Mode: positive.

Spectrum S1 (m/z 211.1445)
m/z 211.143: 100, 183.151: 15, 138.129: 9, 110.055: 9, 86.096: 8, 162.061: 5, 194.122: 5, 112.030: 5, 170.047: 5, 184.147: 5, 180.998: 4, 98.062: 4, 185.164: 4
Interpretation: Tentative composition C11H19N2O2+. RT 324 s.

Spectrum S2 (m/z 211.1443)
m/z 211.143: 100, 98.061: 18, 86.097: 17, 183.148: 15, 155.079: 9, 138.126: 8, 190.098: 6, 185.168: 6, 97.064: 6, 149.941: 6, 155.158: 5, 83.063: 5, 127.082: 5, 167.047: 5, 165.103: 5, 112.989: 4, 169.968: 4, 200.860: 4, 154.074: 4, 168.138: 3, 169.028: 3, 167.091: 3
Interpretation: Composition C11H19N2O2+; not identified further. RT 325 s.

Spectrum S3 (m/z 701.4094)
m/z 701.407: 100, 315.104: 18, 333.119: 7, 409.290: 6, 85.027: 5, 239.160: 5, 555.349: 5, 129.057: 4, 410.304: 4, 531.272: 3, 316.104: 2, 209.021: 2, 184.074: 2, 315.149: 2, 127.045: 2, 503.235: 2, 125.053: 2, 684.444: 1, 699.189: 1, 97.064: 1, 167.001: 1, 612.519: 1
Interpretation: Tentative composition C34H62NaO13+. A better scan would help confirm this. RT 326 s.
Annotated peaks: 97.064 = C6H9O+; 315.104 = C12H20NaO8+; 333.119 = C14H21O9+; 410.304 = C24H42O5+•; 555.349 = C28H52NaO9+; 701.407 = C34H62NaO13+ (precursor)

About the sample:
Organism listed for the study: Homo sapiens
Acquired on: maXis
Material: culture supernatant
Extract: SPE, 100% methanol elution
Strain: Pseudomonas sp. 2 1 26
Method: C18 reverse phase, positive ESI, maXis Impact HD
Medium: reinforced clostridial medium
Setting: aerobic
Study: HMP cultures full set
Keywords: bacteria, cultures, gut
